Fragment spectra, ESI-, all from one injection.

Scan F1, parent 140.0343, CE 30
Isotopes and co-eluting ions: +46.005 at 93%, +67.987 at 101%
{"mz": [50.0029,65.9984,67.0002,78.9603,79.9585], "intensity": [75,999,230,125,126], "assignment": ["C3N- (C3H6O3 lost)","C3NO- (C3H6O2 lost)","","",""]}
Assignment: Ion formula probably C6H6NO3-. Observed at 70 s.

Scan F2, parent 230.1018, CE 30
{"mz": [43.0189,44.9980,45.0361,59.0138,82.0273,82.0654,85.0288,96.9601,98.9551,108.9746], "intensity": [374,73,219,438,369,664,150,107,999,57], "assignment": ["C2H3O- (C8H13NO4 lost)","CHO2- (C9H15NO3 lost)","C2H5O- (C8H11NO4 lost)","C2H3O2- (C8H13NO3 lost)","","C5H8N- (C5H8O5 lost)","C4H5O2- (C6H11NO3 lost)","","",""]}
Assignment: C10H16NO5-; most likely C10H17NO5 as [M-H]-. No structure assigned. Likely class: Carboxylic acids and derivatives. A better scan would help confirm this. Observed at 66 s.
Candidates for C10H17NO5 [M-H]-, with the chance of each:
  CCOC(=O)C(=O)NC(CC(C)C)C(=O)O (in silico) (0.17)
  not listed (0.83)

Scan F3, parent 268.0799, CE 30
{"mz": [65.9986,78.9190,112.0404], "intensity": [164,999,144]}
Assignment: Ion formula probably C12H14NO6-. Another ion of the same compound would help confirm this. Much of the strong signal is not assigned to this ion. The spectrum may be mixed. Observed at 66 s.

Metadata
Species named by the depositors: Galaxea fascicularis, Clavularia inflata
Acquired on: ABI Sciex 6600 TripleTOF
Time: 72 h
Treatment: heat stress (33 °C)
Method: HILIC, negative mode
Material: whole coral holobiont
Run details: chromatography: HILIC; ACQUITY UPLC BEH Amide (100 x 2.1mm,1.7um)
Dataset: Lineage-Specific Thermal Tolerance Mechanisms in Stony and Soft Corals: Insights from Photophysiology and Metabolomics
